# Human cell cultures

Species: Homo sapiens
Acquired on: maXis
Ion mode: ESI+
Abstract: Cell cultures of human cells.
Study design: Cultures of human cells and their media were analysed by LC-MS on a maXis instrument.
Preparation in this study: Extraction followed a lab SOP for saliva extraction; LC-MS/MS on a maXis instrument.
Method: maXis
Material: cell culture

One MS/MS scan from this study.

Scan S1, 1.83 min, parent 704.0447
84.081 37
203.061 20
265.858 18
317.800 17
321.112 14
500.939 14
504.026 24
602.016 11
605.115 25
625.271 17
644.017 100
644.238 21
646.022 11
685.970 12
Mass differences fit C2H4O2 to 644.017. Formula: undetermined. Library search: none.
